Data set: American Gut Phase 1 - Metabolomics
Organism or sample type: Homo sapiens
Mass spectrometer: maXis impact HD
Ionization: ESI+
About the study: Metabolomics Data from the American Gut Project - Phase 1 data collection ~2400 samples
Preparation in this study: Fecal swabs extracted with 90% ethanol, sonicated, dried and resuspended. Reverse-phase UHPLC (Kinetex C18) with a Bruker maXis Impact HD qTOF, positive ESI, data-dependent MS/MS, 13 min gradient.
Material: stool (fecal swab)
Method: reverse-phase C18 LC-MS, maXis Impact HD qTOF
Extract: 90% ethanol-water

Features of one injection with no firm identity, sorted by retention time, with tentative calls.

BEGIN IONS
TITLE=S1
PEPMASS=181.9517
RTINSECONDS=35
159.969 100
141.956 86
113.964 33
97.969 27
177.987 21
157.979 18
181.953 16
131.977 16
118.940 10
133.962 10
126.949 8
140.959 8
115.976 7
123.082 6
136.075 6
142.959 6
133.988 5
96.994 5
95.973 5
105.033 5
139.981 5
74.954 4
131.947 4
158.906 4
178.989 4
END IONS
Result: Likely inorganic or metal-containing ion. (p = 0.80)

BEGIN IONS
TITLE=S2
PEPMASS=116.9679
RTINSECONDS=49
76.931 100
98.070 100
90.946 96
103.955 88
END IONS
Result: Likely inorganic or metal-containing ion. (p = 0.65)

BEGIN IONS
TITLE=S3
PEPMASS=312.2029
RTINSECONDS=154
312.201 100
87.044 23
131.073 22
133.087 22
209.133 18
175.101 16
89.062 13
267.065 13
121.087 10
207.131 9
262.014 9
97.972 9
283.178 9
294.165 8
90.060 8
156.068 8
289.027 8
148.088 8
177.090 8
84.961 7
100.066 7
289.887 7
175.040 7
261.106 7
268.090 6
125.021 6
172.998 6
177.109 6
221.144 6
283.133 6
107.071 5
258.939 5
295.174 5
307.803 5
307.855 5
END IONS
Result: Tentative composition C13H30NO7+. A better scan would help confirm this.

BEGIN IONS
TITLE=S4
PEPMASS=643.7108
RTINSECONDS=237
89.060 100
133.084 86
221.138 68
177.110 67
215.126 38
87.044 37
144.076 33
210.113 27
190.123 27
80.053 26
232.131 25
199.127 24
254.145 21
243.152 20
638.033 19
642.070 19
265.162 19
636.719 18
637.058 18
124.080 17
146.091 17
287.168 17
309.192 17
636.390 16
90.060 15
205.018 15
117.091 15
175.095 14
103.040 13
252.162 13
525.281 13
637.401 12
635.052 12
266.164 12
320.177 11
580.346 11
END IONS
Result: By mass alone: 146.091 C5H12N3O2+, 144.076 C5H10N3O2+, 89.060 C4H9O2+, 87.044 C4H7O2+. Possible markers: 89.060 (polyethylene glycol unit). No confident formula. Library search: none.

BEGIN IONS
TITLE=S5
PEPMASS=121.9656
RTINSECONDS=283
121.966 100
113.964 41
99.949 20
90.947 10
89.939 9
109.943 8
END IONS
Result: Likely inorganic or metal-containing ion. (p = 0.80)

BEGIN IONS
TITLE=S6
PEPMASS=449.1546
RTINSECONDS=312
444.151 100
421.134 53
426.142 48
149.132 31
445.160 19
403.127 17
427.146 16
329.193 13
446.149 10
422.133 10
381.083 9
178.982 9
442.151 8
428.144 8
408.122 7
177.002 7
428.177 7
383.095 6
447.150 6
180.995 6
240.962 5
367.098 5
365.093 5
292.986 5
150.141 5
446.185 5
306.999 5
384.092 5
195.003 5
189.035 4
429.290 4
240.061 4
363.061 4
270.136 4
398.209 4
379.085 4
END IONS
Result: Tentative composition C19H31KNaO8+. Another ion of the same compound would help confirm this. Much of the strong signal is not assigned to this ion.

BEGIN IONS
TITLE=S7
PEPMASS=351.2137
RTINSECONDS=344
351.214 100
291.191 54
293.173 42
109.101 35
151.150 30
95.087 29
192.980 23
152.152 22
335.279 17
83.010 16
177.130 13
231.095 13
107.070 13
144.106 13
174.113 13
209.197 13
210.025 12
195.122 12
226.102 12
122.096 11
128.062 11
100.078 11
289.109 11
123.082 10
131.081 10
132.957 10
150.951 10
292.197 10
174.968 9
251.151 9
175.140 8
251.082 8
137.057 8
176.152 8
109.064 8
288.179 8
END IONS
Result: Losses from the precursor: C2H4O2 to 291.191. By mass alone: 131.081 C5H11N2O2+, 122.096 C8H12N+, 109.101 C8H13+, 107.070 C4H11O3+. No confident formula. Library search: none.

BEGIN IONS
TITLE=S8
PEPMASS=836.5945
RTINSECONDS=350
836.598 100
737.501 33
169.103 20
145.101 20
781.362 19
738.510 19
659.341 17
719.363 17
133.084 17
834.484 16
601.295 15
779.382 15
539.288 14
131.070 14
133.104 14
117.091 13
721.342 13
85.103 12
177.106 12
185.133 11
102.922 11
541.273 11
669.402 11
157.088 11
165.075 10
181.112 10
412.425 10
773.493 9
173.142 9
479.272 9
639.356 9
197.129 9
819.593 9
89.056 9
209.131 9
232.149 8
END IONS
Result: By mass alone: 145.101 C11H13+, 117.091 C6H13O2+. No confident formula. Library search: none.

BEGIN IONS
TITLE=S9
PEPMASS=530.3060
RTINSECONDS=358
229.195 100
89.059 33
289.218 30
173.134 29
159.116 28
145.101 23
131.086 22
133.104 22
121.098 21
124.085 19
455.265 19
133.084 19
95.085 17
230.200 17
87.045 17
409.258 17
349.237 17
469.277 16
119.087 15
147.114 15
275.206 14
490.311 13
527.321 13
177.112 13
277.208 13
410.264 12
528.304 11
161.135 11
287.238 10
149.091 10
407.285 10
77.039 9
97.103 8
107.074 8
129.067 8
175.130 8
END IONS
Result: By mass alone: 159.116 C12H15+, 145.101 C11H13+, 131.086 C10H11+, 95.085 C7H11+, 89.059 C4H9O2+, 87.045 C4H7O2+, 77.039 C6H5+. Possible markers: 89.059 (polyethylene glycol unit). No confident formula. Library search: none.

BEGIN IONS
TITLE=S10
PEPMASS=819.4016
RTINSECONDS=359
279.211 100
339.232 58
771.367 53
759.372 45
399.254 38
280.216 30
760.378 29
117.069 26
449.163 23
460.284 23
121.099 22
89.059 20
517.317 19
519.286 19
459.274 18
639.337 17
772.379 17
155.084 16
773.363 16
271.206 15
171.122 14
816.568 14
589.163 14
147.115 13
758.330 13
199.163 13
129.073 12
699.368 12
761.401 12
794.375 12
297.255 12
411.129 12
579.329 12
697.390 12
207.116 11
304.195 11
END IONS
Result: Tentative composition C39H63O18+. A better scan would help confirm this. (p = 0.76).
Annotated peaks: 89.059 C4H9O2+; 117.069 C9H9+; 207.116 C16H15+; 271.206 C19H27O+; 279.211 C21H27+; 297.255 C22H33+; 339.232 C23H31O2+; 399.254 C25H35O4+; 411.129 C19H23O10+; 449.163 C19H29O12+; 459.274 C27H39O6+; 460.284 C27H40O6+•; 517.317 C30H45O7+; 639.337 C33H51O12+; 758.330 C36H54O17+•

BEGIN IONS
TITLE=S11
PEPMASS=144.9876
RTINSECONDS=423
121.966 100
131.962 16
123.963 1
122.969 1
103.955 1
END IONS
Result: Likely inorganic or metal-containing ion. (p = 0.80)

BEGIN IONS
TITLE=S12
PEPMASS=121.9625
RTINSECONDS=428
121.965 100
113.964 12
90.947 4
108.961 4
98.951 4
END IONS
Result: Likely inorganic or metal-containing ion. (p = 0.65)

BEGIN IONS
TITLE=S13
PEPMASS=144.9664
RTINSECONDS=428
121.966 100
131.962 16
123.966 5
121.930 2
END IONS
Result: Likely inorganic or metal-containing ion. (p = 0.80)

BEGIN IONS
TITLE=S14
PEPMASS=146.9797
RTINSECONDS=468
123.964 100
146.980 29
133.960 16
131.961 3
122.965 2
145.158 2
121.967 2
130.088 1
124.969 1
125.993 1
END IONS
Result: Likely inorganic or metal-containing ion. (p = 0.80)

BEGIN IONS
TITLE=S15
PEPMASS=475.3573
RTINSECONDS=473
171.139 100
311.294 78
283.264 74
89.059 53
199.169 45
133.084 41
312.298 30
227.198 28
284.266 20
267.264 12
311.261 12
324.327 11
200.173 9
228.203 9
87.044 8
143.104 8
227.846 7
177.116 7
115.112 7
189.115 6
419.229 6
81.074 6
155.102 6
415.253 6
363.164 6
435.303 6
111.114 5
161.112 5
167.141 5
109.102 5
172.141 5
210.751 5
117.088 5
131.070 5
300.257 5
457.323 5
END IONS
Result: By mass alone: 115.112 C7H15O+, 89.059 C4H9O2+, 87.044 C4H7O2+. Possible markers: 89.059 (polyethylene glycol unit). No confident formula. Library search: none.

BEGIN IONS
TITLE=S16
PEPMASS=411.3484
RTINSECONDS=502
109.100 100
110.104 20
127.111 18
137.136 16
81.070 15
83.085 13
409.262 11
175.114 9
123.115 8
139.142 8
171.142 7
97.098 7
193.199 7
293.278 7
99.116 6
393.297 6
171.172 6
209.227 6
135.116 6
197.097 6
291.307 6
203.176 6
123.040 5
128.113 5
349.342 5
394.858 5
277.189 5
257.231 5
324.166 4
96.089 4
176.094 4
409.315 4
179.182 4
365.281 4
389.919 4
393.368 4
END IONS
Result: Tentative composition C25H47O4+. (p = 0.67).
Annotated peaks: 81.070 C6H9+; 83.085 C6H11+; 99.116 C7H15+; 109.100 C8H13+; 127.111 C8H15O+; 135.116 C10H15+; 209.227 C15H29+
